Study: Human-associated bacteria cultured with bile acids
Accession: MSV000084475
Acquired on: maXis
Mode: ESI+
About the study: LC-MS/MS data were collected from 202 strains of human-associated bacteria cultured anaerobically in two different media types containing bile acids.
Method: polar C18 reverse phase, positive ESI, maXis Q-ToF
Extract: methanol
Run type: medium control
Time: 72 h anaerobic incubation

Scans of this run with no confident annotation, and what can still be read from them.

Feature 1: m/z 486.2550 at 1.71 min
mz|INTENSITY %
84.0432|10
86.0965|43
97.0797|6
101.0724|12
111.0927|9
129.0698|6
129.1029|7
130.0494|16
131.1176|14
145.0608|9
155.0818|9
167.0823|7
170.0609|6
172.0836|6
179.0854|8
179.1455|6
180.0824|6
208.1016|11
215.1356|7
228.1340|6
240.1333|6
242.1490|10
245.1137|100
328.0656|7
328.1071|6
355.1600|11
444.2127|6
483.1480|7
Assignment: Ion formula probably C21H36N5O8+.
Annotated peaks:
  m/z 86.0965 C5H12N+
  m/z 129.0698 C10H9+
  m/z 129.1029 C6H13N2O+
  m/z 130.0494 C5H8NO3+
  m/z 131.1176 C6H15N2O+
  m/z 145.0608 C5H9N2O3+
  m/z 155.0818 C7H11N2O2+
  m/z 167.0823 C8H11N2O2+
  m/z 170.0609 C11H8NO+
  m/z 172.0836 C5H10N5O2+
  m/z 179.0854 C14H11+
  m/z 228.1340 C10H18N3O3+
  m/z 240.1333 C11H18N3O3+
  m/z 242.1490 C11H20N3O3+
  m/z 245.1137 C10H17N2O5+
  m/z 355.1600 C15H23N4O6+
Chance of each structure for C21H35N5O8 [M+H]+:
  CCC(C)C(NC(=O)C(N)CCC(N)=O)C(=O)NC(CCC(=O)O)C(=O)N1CCCC1C(=O)O (in silico), p=4%
  CC(C)CC(N)C(=O)NC(CCC(N)=O)C(=O)N1CCCC1C(=O)NC(CCC(=O)O)C(=O)O (in silico), p=3%
  CC(C)CC(N)C(=O)NC(CCC(N)=O)C(=O)NC(CCC(=O)O)C(=O)N1CCCC1C(=O)O (in silico), p=3%
  something else, p=90%

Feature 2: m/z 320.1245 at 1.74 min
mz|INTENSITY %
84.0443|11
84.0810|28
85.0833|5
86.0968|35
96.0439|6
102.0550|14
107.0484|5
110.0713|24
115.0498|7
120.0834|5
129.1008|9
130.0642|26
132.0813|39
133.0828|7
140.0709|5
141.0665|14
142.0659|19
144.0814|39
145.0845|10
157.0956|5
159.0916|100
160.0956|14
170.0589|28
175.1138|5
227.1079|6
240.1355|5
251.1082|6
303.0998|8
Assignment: Likely Tryptophyl-Aspartate, NC(Cc1c[nH]c2ccccc12)C(=O)NC(CC(=O)O)C(=O)O or a close isomer (C15H17N3O5, [M+H]+). Likely class: Carboxylic acids and derivatives.
Annotated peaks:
  m/z 84.0443 C4H6NO+
  m/z 84.0810 C5H10N+
  m/z 86.0968 C5H12N+
  m/z 96.0439 C5H6NO+
  m/z 102.0550 C4H8NO2+
  m/z 107.0484 C7H7O+
  m/z 110.0713 C5H8N3+
  m/z 115.0498 C4H7N2O2+
  m/z 130.0642 C9H8N+
  m/z 132.0813 C9H10N+
  m/z 140.0709 C7H10NO2+
  m/z 141.0665 C6H9N2O2+
  m/z 142.0659 C10H8N+
  m/z 144.0814 C10H10N+
  m/z 159.0916 C10H11N2+
Chance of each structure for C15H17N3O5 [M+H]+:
  Tryptophyl-Aspartate, NC(Cc1c[nH]c2ccccc12)C(=O)NC(CC(=O)O)C(=O)O, p=73%
  something else, p=27%

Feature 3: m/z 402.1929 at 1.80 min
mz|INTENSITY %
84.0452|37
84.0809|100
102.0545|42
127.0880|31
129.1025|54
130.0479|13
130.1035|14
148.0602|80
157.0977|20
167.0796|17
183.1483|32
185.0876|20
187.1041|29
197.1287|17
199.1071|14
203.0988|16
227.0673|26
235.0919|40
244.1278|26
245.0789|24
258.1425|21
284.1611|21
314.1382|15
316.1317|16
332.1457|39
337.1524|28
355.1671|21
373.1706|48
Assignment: Low-mass fragments fit 129.1025 C6H13N2O+, 102.0545 C4H8NO2+, 84.0809 C5H10N+, 84.0452 C4H6NO+. Often a marker: 84.0809 (lysine or pipecolate immonium), 84.0452 (glutamate or glutamine fragment); isomers are possible.
